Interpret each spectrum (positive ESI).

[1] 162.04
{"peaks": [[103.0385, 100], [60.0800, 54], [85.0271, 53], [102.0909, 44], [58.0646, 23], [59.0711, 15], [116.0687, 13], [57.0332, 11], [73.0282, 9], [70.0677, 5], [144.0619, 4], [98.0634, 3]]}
Small ions: 73.0282 C3H5O2+, 57.0332 C3H5O+. Elutes at 75 s.

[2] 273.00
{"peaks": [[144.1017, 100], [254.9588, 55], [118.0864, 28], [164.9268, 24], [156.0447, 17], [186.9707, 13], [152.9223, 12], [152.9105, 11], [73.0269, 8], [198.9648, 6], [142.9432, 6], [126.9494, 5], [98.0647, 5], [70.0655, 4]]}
Reads as inorganic or metal-containing ion. A better scan would help confirm this. Elutes at 75 s.

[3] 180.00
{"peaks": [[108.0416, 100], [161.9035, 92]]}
Reads as inorganic or metal-containing ion. A better scan would help confirm this. Elutes at 74 s.

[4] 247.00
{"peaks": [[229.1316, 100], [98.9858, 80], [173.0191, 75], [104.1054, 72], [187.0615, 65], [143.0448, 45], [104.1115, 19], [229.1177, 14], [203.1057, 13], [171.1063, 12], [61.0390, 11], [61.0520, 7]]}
Reads as inorganic or metal-containing ion. A better scan would help confirm this. Elutes at 75 s.

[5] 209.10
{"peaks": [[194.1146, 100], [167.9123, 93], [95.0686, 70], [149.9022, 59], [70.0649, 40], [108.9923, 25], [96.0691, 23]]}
Reads as inorganic or metal-containing ion. A better scan would help confirm this. Elutes at 75 s.

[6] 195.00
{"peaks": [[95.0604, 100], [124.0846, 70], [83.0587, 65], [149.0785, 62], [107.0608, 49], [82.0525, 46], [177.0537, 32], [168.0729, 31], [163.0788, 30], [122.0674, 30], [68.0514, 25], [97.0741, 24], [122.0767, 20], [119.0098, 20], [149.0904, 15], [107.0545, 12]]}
No confident match or formula. The spectrum may be mixed. Elutes at 75 s.

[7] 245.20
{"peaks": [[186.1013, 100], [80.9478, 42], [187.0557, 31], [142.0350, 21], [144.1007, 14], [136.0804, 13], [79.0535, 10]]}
Reads as inorganic or metal-containing ion. A better scan would help confirm this. Elutes at 75 s.

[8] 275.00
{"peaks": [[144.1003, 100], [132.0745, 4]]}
Reads as inorganic or metal-containing ion. A better scan would help confirm this. Elutes at 75 s.

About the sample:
Organism or sample type: Mus musculus
Instrument: ABI Sciex 5600 TripleTOF
Sample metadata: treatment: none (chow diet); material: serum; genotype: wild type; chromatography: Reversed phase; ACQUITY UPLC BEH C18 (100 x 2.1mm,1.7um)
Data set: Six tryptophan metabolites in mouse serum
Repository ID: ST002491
